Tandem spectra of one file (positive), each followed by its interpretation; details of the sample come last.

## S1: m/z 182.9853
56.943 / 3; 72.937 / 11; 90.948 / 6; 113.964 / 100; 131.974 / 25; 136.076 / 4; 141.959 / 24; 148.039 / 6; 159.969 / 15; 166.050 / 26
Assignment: Likely inorganic or metal-containing ion. RT 24 s.

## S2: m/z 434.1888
70.065 / 13 <C4H8N+>; 72.081 / 34 <C4H10N+>; 112.112 / 10 <C7H14N+>; 127.087 / 26 <C6H11N2O+>; 169.097 / 55 <C8H13N2O2+>; 201.069 / 30; 257.197 / 7 <C12H25N4O2+>; 266.099 / 7 <C9H20N3O2S2+>; 323.157 / 15 <C12H27N4O2S2+>; 434.189 / 100 <precursor>
Assignment: C17H32N5O4S2+; most likely C17H31N5O4S2 as [M+H]+. No structure assigned. Class: Carboxylic acids and derivatives. RT 24 s.

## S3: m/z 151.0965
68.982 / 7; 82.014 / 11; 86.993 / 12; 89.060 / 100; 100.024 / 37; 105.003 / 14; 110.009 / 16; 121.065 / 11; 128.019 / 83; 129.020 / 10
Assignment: Likely Triethylene glycol, OCCOCCOCCO (C6H14O4, [M+H]+). Some main peaks are unassigned, so the spectrum may be mixed. RT 25 s.

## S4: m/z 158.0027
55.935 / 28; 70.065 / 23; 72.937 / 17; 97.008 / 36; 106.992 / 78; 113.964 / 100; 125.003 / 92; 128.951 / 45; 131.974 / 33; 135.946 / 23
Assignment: Reads as iron adduct ion (FeC5H10O2+). RT 25 s.

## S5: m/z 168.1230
84.960 / 17; 89.060 / 100 <C4H9O2+ loss of C2H9NO2>; 109.065 / 16; 124.076 / 17; 128.019 / 14; 130.982 / 11; 133.086 / 10 <C6H13O3+ loss of H2O + NH3>; 144.998 / 34; 151.097 / 51 <C6H15O4+ loss of NH3>; 152.071 / 19
Assignment: Tentatively Triethylene glycol, OCCOCCOCCO (C6H14O4, [M+NH4]+). RT 25 s.
Chance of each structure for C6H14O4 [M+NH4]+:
- Triethylene glycol, OCCOCCOCCO, p=0.70
- not listed, p=0.30

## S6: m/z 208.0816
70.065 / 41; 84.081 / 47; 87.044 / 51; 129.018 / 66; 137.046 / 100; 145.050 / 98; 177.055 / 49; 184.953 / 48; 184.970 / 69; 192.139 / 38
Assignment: Tentative composition C7H14NO6+. This ion alone may not settle the call. RT 25 s.

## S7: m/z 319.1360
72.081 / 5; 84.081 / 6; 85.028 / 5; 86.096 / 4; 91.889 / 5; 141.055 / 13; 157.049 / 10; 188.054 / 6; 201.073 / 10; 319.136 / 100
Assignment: Low-mass fragments fit 141.055 C7H9O3+, 86.096 C5H12N+, 85.028 C4H5O2+, 84.081 C5H10N+, 72.081 C4H10N+. Commonly read as 86.096 (leucine or isoleucine immonium), 84.081 (lysine or pipecolate immonium), though other structures fit. RT 26 s.

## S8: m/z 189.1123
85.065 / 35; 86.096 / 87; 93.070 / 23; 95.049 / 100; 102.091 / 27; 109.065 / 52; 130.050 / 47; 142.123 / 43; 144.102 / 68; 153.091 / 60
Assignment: Neutral losses: 2 H2O to 153.091. Low-mass fragments fit 144.102 C7H14NO2+, 130.050 C5H8NO3+, 86.096 C5H12N+, 85.065 C5H9O+. Commonly read as 86.096 (leucine or isoleucine immonium), though other structures fit. RT 27 s.

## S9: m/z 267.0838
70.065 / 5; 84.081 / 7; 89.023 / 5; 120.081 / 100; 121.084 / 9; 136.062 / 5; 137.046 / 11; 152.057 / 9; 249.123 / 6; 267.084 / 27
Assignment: Low-mass fragments fit 137.046 C5H5N4O+, 136.062 C5H6N5+, 120.081 C8H10N+, 89.023 C3H5O3+, 84.081 C5H10N+. Commonly read as 120.081 (phenylalanine immonium), though other structures fit. RT 27 s.

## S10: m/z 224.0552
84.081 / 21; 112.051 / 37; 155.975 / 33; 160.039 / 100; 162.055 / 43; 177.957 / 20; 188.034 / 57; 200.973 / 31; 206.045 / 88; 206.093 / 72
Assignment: Tentative composition C10H10NO5+. A better scan would help confirm this. RT 27 s.

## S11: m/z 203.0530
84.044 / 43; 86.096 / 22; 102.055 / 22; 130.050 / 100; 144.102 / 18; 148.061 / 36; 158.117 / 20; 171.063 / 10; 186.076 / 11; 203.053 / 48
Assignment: Low-mass fragments fit 130.050 C5H8NO3+, 84.044 C4H6NO+. Commonly read as 84.044 (glutamate or glutamine fragment), though other structures fit. RT 28 s.

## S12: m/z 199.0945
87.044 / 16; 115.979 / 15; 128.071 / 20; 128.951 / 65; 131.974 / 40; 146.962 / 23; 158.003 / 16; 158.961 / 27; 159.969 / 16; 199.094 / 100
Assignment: Low-mass fragments fit 128.071 C6H10NO2+, 87.044 C4H7O2+. RT 28 s.

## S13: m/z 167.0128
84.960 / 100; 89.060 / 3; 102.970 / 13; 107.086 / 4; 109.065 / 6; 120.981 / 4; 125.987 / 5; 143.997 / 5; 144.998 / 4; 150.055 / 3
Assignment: Likely inorganic or metal-containing ion. RT 28 s.

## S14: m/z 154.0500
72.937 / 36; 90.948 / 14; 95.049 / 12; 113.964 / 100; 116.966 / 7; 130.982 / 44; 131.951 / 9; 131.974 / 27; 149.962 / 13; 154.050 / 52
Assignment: Tentative composition C7H8NO3+. Some main peaks are unassigned, so the spectrum may be mixed. RT 28 s.

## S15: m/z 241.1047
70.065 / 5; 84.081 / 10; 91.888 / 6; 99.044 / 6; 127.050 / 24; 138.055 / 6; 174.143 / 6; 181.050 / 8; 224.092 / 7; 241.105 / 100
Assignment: Low-mass fragments fit 99.044 C5H7O2+, 84.081 C5H10N+, 70.065 C4H8N+. Commonly read as 84.081 (lysine or pipecolate immonium), 70.065 (proline immonium), though other structures fit. RT 29 s.

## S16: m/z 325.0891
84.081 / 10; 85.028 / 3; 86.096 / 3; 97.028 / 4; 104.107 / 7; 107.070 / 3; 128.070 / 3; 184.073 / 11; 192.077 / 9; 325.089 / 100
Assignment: Low-mass fragments fit 128.070 C6H10NO2+, 107.070 C4H11O3+, 104.107 C5H14NO+, 97.028 C5H5O2+, 86.096 C5H12N+, 85.028 C4H5O2+, 84.081 C5H10N+. Commonly read as 104.107 (choline), 84.081 (lysine or pipecolate immonium), though other structures fit. RT 29 s.

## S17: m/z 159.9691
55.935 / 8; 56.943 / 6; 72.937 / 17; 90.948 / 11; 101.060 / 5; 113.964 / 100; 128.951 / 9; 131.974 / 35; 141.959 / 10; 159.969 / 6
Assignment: Likely inorganic or metal-containing ion. RT 29 s.

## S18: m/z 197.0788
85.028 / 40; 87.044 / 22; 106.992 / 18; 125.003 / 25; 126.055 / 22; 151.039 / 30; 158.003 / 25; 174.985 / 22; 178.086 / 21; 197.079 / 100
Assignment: Low-mass fragments fit 126.055 C6H8NO2+, 87.044 C4H7O2+, 85.028 C4H5O2+. RT 29 s.

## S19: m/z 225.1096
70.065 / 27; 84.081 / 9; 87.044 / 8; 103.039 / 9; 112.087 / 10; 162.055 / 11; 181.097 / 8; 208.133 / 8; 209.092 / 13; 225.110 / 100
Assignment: Low-mass fragments fit 112.087 C5H10N3+, 103.039 C4H7O3+, 87.044 C4H7O2+, 84.081 C5H10N+, 70.065 C4H8N+. Commonly read as 84.081 (lysine or pipecolate immonium), 70.065 (proline immonium), though other structures fit. RT 31 s.

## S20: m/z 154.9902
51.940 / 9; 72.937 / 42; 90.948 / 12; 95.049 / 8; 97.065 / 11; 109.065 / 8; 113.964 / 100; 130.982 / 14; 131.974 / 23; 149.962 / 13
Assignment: Likely inorganic or metal-containing ion. RT 31 s.

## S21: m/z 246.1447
69.070 / 27 <C5H9+>; 86.096 / 74 <C5H12N+>; 87.055 / 55 <C3H7N2O+>; 124.087 / 80 <C6H10N3+>; 141.102 / 77 <C7H13N2O+>; 166.086 / 96 <C9H12NO2+ loss of CH8N2O2>; 187.108 / 63 <C8H15N2O3+ loss of C2H5NO>; 212.092 / 100; 224.927 / 44; 229.118 / 38 <C10H17N2O4+ loss of NH3>
Assignment: C10H20N3O4+; most likely C10H19N3O4 as [M+H]+. No structure assigned. Class: Carboxylic acids and derivatives. RT 32 s.

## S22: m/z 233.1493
56.050 / 10 <C3H6N+>; 74.060 / 100 <C3H8NO+>; 86.096 / 25 <C5H12N+>; 101.071 / 7 <C4H9N2O+>; 113.964 / 10; 132.102 / 36 <C6H14NO2+>; 187.144 / 25 <C9H19N2O2+ loss of CH2O2>; 193.930 / 12; 215.139 / 6 <C10H19N2O3+ loss of H2O>; 233.149 / 15 <precursor>
Assignment: C10H21N2O4+; most likely C10H20N2O4 as [M+H]+. No structure assigned. Class: Carboxylic acids and derivatives. RT 32 s.
Chance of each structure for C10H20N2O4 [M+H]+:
- Threonylleucine, CC(C)CC(NC(=O)C(N)C(C)O)C(=O)O, p=0.30
- Thr-Ile, CCC(C)C(NC(=O)C(N)C(C)O)C(=O)O, p=0.10
- not listed, p=0.60

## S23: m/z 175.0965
97.065 / 71 <C6H9O+ loss of C2H6O3>; 99.044 / 60 <C5H7O2+ loss of C3H8O2>; 106.992 / 51; 111.080 / 63 <C7H11O+ loss of CH2O2 + H2O>; 115.075 / 76 <C6H11O2+ loss of C2H4O2>; 125.003 / 100; 128.951 / 75; 139.076 / 89 <C8H11O2+ loss of 2 H2O>; 146.961 / 35; 157.086 / 54 <C8H13O3+ loss of H2O>
Assignment: The ion is C8H15O4+. RT 32 s.

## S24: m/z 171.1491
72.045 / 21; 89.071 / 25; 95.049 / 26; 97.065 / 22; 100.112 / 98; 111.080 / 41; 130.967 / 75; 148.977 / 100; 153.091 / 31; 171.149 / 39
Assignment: Tentative composition C9H19N2O+. Some main peaks are unassigned, so the spectrum may be mixed. RT 33 s.

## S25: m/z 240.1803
70.065 / 6; 84.081 / 4; 89.060 / 63 <C4H9O2+>; 107.070 / 6 <C4H11O3+ from *OCCOCCO>; 133.086 / 37; 151.097 / 9 <C6H15O4+ from *OCCOCCOCCO>; 177.113 / 8 <C8H17O4+ loss of C2H9NO>; 193.930 / 4; 195.123 / 100 <C8H19O5+ loss of C2H7N>; 196.126 / 8
Assignment: Likely 3,6,9,12-Tetraoxatetradecan-1-ol, CCOCCOCCOCCOCCO (C10H22O5, [M+NH4]+). Class: Organooxygen compounds. RT 34 s.
Chance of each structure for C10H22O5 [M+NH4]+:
- 3,6,9,12-Tetraoxatetradecan-1-ol, CCOCCOCCOCCOCCO, p=0.72
- not listed, p=0.28

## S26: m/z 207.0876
71.049 / 27 <C4H7O+>; 87.044 / 8 <C4H7O2+>; 103.039 / 9; 111.080 / 8 <C7H11O+ loss of C2N4O>; 113.060 / 9 <C6H9O2+ loss of C3H2N4>; 125.060 / 5 <C7H9O2+ loss of C2H2N4>; 137.046 / 100 <C5H5N4O+ loss of C4H6O>; 171.065 / 11; 184.969 / 14; 207.088 / 92 <precursor>
Assignment: C9H11N4O2+; most likely C9H10N4O2 as [M+H]+. No structure assigned. RT 34 s.
Chance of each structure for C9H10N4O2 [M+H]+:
- CC(=O)CCn1cnc2c(=O)[nH]cnc21 (in silico), p=0.09
- CC(=O)CCn1cnc2nc[nH]c(=O)c21 (in silico), p=0.05
- 9-(oxolan-2-yl)-1H-purin-6-one, O=c1[nH]cnc2c1ncn2C1CCCO1, p=0.04
- 9-[(Z)-4-hydroxybut-2-enyl]-1H-purin-6-one, O=c1[nH]cnc2c1ncn2CC=CCO, p=0.03
- not listed, p=0.79

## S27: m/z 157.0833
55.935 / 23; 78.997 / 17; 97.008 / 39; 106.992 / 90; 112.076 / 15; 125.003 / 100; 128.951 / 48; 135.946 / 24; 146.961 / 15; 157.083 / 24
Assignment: Tentative composition C6H14NaO3+. This spectrum alone may not be enough to confirm it. Some main peaks are unassigned, so the spectrum may be mixed. RT 35 s.

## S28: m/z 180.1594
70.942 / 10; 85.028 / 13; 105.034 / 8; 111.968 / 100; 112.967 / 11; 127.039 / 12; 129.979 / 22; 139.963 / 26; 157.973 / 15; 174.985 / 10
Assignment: Likely inorganic or metal-containing ion. A better scan would help confirm this. RT 36 s.

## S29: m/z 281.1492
72.081 / 25 <C4H10N+>; 84.045 / 2; 91.889 / 2; 119.049 / 5 <C8H7O+>; 121.065 / 3; 136.076 / 100 <C8H10NO+>; 137.079 / 11; 138.066 / 14; 182.082 / 3; 281.149 / 12 <precursor>
Assignment: Tentatively Val-Tyr, CC(C)C(N)C(=O)NC(Cc1ccc(O)cc1)C(=O)O or a related isomer (C14H20N2O4, [M+H]+). Class: Carboxylic acids and derivatives. RT 36 s.
Chance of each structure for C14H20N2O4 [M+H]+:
- Val-Tyr, CC(C)C(N)C(=O)NC(Cc1ccc(O)cc1)C(=O)O, p=0.22
- Tyrosyl-Valine, CC(C)C(NC(=O)C(N)Cc1ccc(O)cc1)C(=O)O, p=0.05
- not listed, p=0.73

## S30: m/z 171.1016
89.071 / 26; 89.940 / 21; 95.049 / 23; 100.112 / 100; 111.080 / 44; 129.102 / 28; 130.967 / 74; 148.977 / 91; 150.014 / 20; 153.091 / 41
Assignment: Neutral losses: H2O to 153.091, C2H4O2 to 111.080. Low-mass fragments fit 153.091 C9H13O2+, 129.102 C6H13N2O+, 111.080 C7H11O+, 95.049 C6H7O+. RT 37 s.

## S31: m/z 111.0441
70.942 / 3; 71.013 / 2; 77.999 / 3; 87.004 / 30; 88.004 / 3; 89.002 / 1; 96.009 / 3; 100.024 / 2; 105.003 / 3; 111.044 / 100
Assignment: The ion is C6H7O2+. A better scan would help confirm this. RT 37 s.

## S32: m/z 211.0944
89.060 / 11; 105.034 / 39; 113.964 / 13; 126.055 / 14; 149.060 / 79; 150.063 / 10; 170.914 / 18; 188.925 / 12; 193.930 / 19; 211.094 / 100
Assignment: Tentative composition C9H16NaO4+. This spectrum alone may not be enough to confirm it. RT 38 s.

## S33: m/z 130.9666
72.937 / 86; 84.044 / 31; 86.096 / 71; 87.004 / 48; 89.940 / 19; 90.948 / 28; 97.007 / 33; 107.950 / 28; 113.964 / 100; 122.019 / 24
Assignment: Reads as iron adduct ion (FeC2H5NO2+). RT 39 s.

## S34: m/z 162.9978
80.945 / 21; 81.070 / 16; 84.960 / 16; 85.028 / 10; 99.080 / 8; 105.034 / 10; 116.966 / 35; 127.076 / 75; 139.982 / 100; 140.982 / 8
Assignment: Likely inorganic or metal-containing ion. A better scan would help confirm this. RT 39 s.

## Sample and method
Source: Homo sapiens
Mass spectrometer: Q Exactive
Clinical group: schizophrenia
Material: stool
Method: positive mode, Q Exactive
Data set: Schizophrenia and aging study
MassIVE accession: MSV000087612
